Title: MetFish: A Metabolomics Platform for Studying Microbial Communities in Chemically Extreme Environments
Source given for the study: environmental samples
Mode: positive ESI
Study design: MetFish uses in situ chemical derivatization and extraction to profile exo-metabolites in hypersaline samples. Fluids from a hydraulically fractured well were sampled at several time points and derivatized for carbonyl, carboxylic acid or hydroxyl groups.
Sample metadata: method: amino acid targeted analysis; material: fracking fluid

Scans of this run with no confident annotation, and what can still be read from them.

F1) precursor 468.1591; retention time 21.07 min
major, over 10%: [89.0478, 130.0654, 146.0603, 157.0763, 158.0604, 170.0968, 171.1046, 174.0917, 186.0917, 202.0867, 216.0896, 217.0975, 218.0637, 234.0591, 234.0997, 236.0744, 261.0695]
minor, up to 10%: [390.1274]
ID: Candidate ion formulas, none certain: C24H26N3O5S+ 0.57. The first would be C24H25N3O5S as [M+H]+. Assuming C24H26N3O5S+: peaks explained: 390.1274 C22H20N3O2S+, 261.0695 C13H13N2O2S+, 236.0744 C12H14NO2S+, 234.0591 C12H12NO2S+, 218.0637 C12H12NOS+, 217.0975 C12H13N2O2+, 202.0867 C12H12NO2+, 186.0917 C12H12NO+, 158.0604 C10H8NO+, 157.0763 C10H9N2+, 146.0603 C9H8NO+, 130.0654 C9H8N+. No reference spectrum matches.

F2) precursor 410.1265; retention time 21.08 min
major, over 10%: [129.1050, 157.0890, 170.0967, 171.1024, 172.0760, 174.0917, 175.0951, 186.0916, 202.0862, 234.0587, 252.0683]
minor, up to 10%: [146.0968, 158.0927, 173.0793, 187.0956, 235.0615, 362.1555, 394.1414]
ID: Low-mass fragments fit 146.0968 C10H12N+. No confident formula. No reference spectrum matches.

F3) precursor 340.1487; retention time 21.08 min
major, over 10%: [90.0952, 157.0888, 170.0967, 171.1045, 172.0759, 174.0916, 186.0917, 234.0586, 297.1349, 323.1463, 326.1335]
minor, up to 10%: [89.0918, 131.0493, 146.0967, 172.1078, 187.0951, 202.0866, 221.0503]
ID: Candidate ion formulas, none certain: C19H22N3OS+ 0.73. The first would be C19H21N3OS as [M+H]+. Assuming C19H22N3OS+: peaks explained: 326.1335 C18H20N3OS+, 186.0917 C12H12NO+, 172.0759 C11H10NO+, 146.0967 C10H12N+. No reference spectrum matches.

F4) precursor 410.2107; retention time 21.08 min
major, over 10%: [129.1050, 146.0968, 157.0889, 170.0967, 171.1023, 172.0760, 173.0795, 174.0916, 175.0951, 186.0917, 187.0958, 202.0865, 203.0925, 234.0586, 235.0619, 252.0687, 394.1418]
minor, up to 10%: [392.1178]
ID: Low-mass fragments fit 146.0968 C10H12N+. No confident formula. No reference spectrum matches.

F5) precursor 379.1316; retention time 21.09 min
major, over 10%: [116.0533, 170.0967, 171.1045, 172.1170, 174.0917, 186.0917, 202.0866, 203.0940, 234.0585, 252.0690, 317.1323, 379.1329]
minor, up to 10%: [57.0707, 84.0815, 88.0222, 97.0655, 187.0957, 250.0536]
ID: Low-mass fragments fit 97.0655 C6H9O+, 84.0815 C5H10N+, 57.0707 C4H9+. Candidate ion formulas, none certain: C18H23N2O5S+ 0.17. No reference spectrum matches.

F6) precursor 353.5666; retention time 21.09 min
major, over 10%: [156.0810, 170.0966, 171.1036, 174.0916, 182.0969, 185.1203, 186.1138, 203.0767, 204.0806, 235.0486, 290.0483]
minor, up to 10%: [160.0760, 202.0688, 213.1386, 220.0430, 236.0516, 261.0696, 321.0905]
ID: No confident formula. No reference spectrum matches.

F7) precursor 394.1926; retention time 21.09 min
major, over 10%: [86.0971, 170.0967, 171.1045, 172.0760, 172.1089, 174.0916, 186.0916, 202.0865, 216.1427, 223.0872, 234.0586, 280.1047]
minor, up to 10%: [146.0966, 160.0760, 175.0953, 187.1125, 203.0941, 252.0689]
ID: Low-mass fragments fit 146.0966 C10H12N+, 86.0971 C5H12N+. No confident formula. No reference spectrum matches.

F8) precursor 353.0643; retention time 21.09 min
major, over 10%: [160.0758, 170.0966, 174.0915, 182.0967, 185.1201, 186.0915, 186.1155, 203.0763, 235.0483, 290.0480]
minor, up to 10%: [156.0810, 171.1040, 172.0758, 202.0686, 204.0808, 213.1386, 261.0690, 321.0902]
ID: No confident formula. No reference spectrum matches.

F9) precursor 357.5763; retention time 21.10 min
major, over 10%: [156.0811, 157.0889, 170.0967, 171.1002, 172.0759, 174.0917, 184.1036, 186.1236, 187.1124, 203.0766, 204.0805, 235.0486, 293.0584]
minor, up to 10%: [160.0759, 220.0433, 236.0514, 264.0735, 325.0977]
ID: Low-mass fragments fit 156.0811 C11H10N+. No confident formula. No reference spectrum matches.

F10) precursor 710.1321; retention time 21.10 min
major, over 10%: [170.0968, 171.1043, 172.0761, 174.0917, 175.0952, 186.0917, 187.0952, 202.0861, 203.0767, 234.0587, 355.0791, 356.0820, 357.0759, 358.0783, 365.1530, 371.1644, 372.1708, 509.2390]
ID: No confident formula. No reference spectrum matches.

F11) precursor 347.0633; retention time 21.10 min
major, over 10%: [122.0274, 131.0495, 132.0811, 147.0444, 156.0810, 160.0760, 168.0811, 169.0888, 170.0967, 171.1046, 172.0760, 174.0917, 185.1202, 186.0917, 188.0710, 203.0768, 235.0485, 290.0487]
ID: Low-mass fragments fit 156.0810 C11H10N+, 132.0811 C9H10N+. Candidate ion formulas, none certain: C15H15N4O2S2+ 0.43. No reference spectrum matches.

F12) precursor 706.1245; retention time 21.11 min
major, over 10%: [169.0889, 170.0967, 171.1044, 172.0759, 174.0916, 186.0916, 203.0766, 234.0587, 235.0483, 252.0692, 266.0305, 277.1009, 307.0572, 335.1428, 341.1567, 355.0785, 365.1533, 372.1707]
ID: No confident formula. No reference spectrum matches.

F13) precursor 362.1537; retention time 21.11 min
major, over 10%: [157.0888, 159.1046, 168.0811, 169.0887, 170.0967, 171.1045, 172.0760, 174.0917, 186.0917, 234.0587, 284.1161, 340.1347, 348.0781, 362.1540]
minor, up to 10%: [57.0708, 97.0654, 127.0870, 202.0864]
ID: Ion formula probably C18H24N3O3S+.
Annotated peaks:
  57.0708 C4H9+
  97.0654 C6H9O+
  127.0870 C6H11N2O+
  157.0888 C11H11N+•
  159.1046 C11H13N+•
  169.0887 C12H11N+•
  172.0760 C11H10NO+
  186.0917 C12H12NO+
  202.0864 C12H12NO2+
  234.0587 C12H12NO2S+
  284.1161 C16H16N2O3+•
  362.1540 precursor

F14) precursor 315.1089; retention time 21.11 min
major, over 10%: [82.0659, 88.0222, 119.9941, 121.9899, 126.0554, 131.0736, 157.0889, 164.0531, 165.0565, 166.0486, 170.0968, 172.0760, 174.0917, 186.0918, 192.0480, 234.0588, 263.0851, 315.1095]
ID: Low-mass fragments fit 126.0554 C6H8NO2+, 82.0659 C5H8N+. No confident formula. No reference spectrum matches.

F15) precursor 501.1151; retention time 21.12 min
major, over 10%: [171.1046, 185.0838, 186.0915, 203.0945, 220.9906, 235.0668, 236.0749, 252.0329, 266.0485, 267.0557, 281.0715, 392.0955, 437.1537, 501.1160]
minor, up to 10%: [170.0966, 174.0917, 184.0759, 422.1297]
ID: Candidate ion formulas, none certain: C27H22ClN4O2S+ 0.15. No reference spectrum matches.

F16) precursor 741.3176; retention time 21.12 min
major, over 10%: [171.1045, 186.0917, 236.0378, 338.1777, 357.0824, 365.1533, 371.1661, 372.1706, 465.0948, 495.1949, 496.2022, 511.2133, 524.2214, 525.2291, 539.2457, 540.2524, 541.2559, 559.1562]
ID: No confident formula. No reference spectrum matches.

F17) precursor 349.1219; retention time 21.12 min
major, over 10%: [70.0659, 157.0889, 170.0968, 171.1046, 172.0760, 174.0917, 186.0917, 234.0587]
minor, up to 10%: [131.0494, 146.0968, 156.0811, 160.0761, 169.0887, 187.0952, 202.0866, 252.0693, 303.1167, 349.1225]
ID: Tentatively CN(C)c1cccc2c(S(=O)(=O)N3CCCC3C(=O)O)cccc12 or a related isomer (C17H20N2O4S, [M+H]+). Class: Naphthalenes.
Annotated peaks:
  70.0659 C4H8N+
  157.0889 C11H11N+•
  172.0760 C11H10NO+
  186.0917 C12H12NO+
  202.0866 C12H12NO2+
  234.0587 C12H12NO2S+
  303.1167 C16H19N2O2S+ (loss of CH2O2)
  349.1225 precursor
Structure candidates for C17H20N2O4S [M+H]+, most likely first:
  CN(C)c1cccc2c(S(=O)(=O)N3CCCC3C(=O)O)cccc12 (0.34)
  other (0.66)

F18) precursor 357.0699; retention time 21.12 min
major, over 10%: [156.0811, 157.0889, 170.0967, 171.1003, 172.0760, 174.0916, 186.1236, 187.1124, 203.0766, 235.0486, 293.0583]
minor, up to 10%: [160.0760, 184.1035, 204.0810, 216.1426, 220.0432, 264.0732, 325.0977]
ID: Low-mass fragments fit 156.0811 C11H10N+. No confident formula. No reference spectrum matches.

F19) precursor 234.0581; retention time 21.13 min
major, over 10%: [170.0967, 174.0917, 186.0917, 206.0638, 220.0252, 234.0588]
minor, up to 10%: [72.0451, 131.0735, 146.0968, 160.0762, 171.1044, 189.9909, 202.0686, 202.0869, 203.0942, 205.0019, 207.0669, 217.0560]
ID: Ion formula probably C12H12NO2S+.
Annotated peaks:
  72.0451 C3H6NO+
  146.0968 C10H12N+ (loss of C2O2S)
  160.0762 C10H10NO+ (loss of C2H2OS)
  186.0917 C12H12NO+ (loss of OS)
  202.0869 C12H12NO2+ (loss of S)
  206.0638 C11H12NOS+ (loss of CO)
  217.0560 C12H11NOS+•
  234.0588 precursor

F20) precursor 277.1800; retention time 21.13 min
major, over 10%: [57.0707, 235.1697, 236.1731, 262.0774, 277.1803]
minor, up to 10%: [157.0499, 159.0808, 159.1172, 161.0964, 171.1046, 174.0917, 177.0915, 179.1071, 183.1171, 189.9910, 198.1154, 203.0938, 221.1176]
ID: C17H25O3+; most likely C17H24O3 as [M+H]+. No structure assigned.
Annotated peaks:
  57.0707 C4H9+
  159.0808 C11H11O+
  159.1172 C12H15+
  161.0964 C11H13O+
  177.0915 C11H13O2+
  179.1071 C11H15O2+ (loss of C6H10O)
  183.1171 C14H15+ (loss of C3H10O3)
  221.1176 C13H17O3+ (loss of C4H8)
  235.1697 C15H23O2+ (loss of C2H2O)
  277.1803 precursor
Structure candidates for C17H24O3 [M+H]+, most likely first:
  (2,6-ditert-butyl-4-formylphenyl) acetate, CC(=O)Oc1c(C(C)(C)C)cc(C=O)cc1C(C)(C)C (0.05)
  (3,6-ditert-butyl-2-formylphenyl) acetate, CC(=O)Oc1c(C(C)(C)C)ccc(C(C)(C)C)c1C=O (0.04)
  C=C1C(C2C(CCC(C)=O)C2(C)C)=CCC1OC(C)=O (0.04)
  other (0.87)

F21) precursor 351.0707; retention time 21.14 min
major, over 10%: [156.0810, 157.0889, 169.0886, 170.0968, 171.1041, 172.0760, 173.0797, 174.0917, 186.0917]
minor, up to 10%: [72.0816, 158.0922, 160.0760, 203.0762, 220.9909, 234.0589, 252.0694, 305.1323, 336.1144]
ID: Low-mass fragments fit 72.0816 C4H10N+. No confident formula. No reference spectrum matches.

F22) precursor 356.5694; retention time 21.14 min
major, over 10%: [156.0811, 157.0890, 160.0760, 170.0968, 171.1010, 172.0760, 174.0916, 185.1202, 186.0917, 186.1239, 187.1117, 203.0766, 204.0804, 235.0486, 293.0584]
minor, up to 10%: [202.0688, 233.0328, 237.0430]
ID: Low-mass fragments fit 156.0811 C11H10N+. No confident formula. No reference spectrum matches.

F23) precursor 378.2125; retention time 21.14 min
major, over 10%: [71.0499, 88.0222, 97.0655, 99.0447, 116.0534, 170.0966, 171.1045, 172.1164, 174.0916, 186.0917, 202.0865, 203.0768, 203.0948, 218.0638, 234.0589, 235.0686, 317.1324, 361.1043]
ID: Ion formula probably C17H32NO8+. A better scan would help confirm this.
Annotated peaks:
  71.0499 C4H7O+
  97.0655 C6H9O+
  99.0447 C5H7O2+
  186.0917 C12H12NO+
  202.0865 C12H12NO2+
  203.0948 C12H13NO2+•

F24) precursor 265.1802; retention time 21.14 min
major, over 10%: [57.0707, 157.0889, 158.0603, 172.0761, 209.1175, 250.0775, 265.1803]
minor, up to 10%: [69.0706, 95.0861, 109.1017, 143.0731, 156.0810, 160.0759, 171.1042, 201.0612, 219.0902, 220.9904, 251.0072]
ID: Ion formula probably C16H25O3+. This spectrum alone may not be enough to confirm it.

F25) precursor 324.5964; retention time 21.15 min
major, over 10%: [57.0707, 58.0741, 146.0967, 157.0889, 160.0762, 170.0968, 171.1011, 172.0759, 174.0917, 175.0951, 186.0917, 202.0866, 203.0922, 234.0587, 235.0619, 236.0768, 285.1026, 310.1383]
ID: Low-mass fragments fit 57.0707 C4H9+. No confident formula. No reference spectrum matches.
